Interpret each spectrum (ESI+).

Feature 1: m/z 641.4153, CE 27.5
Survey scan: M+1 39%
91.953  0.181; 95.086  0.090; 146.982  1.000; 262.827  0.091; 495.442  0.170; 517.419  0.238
Tentative composition C34H66KO6S+. This ion alone may not settle the call. Much of the strong signal is not assigned to this ion. Observed at 7.1 min.

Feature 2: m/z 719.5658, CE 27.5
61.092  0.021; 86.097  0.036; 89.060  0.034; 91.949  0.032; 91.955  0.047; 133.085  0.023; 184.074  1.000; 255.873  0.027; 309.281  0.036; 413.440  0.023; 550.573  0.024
C39H80N2O7P+; most likely C39H79N2O7P as [M+H]+. No structure assigned. (p = 0.89) The spectrum may be mixed. Observed at 7.1 min.
Peaks:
- 184.074 C5H15NO4P+

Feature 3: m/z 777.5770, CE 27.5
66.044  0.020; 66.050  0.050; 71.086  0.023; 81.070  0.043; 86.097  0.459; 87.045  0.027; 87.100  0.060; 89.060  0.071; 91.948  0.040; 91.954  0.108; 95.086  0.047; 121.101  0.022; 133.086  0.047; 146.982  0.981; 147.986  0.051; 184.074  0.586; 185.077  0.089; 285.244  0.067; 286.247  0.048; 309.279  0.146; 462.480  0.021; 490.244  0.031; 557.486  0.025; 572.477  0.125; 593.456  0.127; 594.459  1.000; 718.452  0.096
Tentative composition C42H83NO9P+. What was isolated is the M+1 isotope of that ion. The spectrum may be mixed. Observed at 7.2 min.

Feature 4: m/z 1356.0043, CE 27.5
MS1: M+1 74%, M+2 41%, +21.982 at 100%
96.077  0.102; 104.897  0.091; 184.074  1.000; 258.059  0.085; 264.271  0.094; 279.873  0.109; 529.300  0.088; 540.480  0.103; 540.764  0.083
Tentatively the lipid PC 28:0 (C36H72NO8P, [2M+H]+). This ion alone may not settle the call. (p = 0.64). Observed at 7.2 min.
Peaks:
- 264.271 C18H34N+
- 184.074 C5H15NO4P+

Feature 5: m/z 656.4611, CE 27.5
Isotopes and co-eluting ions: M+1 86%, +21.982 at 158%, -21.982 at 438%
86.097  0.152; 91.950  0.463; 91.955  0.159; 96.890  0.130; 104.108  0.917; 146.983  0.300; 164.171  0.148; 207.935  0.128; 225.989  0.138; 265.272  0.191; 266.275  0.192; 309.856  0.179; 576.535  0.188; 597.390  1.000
Neutral losses: C3H9N to 597.390. Fragments with one fitting formula: 104.108 C5H14NO+, 86.097 C5H12N+. Often a marker: 104.108 (choline), 86.097 (leucine or isoleucine immonium); isomers are possible. Observed at 7.2 min.

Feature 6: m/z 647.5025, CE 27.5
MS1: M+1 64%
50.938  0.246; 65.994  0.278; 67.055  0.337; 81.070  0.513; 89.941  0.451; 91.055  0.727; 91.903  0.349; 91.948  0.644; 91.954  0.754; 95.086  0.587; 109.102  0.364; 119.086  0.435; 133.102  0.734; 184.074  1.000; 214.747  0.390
Fragments with one fitting formula: 133.102 C10H13+, 119.086 C9H11+, 109.102 C8H13+, 95.086 C7H11+, 91.055 C7H7+, 81.070 C6H9+, 67.055 C5H7+. Often a marker: 91.055 (benzyl or tropylium); isomers are possible. Observed at 7.2 min.

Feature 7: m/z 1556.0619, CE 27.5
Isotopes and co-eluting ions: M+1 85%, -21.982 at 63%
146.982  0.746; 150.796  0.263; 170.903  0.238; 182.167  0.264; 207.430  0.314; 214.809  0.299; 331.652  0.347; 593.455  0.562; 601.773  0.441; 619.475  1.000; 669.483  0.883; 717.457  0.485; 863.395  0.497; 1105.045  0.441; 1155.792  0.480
Tentative composition C88H153N2O16P2+. This ion alone may not settle the call. Much of the strong signal is not assigned to this ion. Observed at 7.3 min.

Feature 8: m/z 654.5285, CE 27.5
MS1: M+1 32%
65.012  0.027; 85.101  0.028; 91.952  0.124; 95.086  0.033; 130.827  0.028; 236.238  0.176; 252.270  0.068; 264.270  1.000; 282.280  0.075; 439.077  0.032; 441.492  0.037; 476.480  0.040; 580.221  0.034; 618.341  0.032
Tentatively the lipid HexCer 32:1;O2 (C38H73NO8, [M+H-H2O]+). (p = 0.66). Observed at 7.4 min.
Peaks:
- 282.280 C18H36NO+
- 264.270 C18H34N+
- 252.270 C17H34N+
- 236.238 C16H30N+

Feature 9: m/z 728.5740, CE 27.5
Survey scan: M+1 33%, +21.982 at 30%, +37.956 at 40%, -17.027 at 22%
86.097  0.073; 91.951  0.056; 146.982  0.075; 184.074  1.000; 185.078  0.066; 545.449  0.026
[M+H]+ of SM 36:3;O2, C41H79N2O6P. What was isolated is the M+1 isotope of that ion. (p = 0.92). Observed at 7.4 min.

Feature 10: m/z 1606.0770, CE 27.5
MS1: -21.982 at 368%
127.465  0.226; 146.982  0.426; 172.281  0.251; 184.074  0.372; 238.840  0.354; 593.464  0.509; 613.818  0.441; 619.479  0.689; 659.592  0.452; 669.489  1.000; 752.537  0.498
Tentative composition C90H156N2NaO16P2+. This ion alone may not settle the call. Much of the strong signal is not assigned to this ion. Observed at 7.4 min.

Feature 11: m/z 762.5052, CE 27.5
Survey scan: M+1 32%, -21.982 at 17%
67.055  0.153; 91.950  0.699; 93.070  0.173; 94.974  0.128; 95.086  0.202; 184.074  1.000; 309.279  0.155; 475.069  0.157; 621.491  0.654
Tentative composition C43H73NO8P+. (p = 0.73). Observed at 7.4 min.
Peaks:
- 621.491 C41H65O4+
- 309.279 C20H37O2+
- 184.074 C5H15NO4P+
- 95.086 C7H11+
- 93.070 C7H9+
- 67.055 C5H7+

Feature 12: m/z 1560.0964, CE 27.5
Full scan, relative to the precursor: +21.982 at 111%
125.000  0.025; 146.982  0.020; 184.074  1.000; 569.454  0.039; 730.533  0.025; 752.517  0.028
Probably PC 36:5, C44H78NO8P, as [2M+H]+. This ion alone may not settle the call. (p = 0.89). Observed at 7.5 min.
Peaks:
- 184.074 C5H15NO4P+

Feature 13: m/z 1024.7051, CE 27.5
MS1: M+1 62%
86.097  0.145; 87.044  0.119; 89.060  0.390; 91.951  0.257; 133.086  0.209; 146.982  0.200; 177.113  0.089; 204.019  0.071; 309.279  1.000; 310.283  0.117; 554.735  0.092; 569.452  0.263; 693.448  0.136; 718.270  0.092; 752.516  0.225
Fragments with one fitting formula: 89.060 C4H9O2+, 87.044 C4H7O2+, 86.097 C5H12N+. Often a marker: 89.060 (polyethylene glycol unit); isomers are possible. Observed at 7.5 min.

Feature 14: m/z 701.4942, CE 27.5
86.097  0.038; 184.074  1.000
Tentative composition C36H72NNaO8P+. Class: Glycerophospholipids. What was isolated is the M+1 isotope of that ion. (p = 0.86) The spectrum may be mixed. Observed at 7.5 min.

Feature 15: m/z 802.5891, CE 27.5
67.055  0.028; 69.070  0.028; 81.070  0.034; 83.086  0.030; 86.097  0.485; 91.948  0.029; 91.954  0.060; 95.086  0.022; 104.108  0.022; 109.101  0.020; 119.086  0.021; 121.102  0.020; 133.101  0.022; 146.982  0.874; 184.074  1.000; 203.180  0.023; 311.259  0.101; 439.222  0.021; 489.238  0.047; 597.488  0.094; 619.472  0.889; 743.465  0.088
Tentatively the lipid PC 36:3;O (C44H82NO9P, [M+H]+). What was isolated is the M+2 isotope of that ion. (p = 0.56) The spectrum may be mixed. Observed at 7.6 min.

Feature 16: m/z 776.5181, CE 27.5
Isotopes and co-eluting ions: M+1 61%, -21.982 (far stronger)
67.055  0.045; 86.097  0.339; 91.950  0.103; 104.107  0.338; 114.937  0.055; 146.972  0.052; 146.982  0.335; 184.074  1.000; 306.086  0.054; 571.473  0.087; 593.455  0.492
Tentative composition C42H76NNaO8P+. This scan alone may not settle the call. (p = 0.89). Observed at 7.6 min.
Peaks:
- 306.086 C13H18NNaO4P+
- 146.982 C2H5NaO4P+
- 104.107 C5H14NO+
- 86.097 C5H12N+
- 67.055 C5H7+

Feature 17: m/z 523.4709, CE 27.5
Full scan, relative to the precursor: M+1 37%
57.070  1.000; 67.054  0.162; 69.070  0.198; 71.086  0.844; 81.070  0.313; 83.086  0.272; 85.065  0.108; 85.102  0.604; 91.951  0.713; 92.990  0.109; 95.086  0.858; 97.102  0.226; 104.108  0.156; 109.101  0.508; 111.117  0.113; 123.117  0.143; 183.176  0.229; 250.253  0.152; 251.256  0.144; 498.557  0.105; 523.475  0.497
Tentative composition C33H63O4+. Observed at 7.6 min.
Peaks:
- 523.475 C33H63O4+ (precursor)
- 183.176 C12H23O+
- 123.117 C9H15+
- 111.117 C8H15+
- 109.101 C8H13+
- 97.102 C7H13+
- 95.086 C7H11+
- 85.102 C6H13+
- 85.065 C5H9O+
- 83.086 C6H11+
- 81.070 C6H9+
- 71.086 C5H11+
- 69.070 C5H9+
- 67.054 C5H7+
- 57.070 C4H9+

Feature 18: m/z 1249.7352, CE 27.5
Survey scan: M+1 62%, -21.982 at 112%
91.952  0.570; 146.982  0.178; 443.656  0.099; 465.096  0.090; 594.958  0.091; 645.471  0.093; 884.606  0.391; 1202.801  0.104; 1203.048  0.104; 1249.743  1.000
Ion formula C60H110N2NaO23+; adduct and structure open. This ion alone may not settle the call. Observed at 7.7 min.

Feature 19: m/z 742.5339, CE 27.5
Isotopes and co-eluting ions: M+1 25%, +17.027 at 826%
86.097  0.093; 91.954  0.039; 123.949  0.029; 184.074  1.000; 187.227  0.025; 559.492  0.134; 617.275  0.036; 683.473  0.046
Tentative composition C41H77NO8P+. Observed at 7.8 min.
Peaks:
- 184.074 C5H15NO4P+
- 86.097 C5H12N+

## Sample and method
Organism: Mus musculus
Mass spectrometer: Thermo Q Exactive Orbitrap
Sample: medium: linoleic acid-enriched diet; treatment: vehicle; material: blood plasma; chromatography: Reversed phase; Thermo Acclaim C30 (150 x 2.1mm,3um); sample source: Plasma; diet: LA
Data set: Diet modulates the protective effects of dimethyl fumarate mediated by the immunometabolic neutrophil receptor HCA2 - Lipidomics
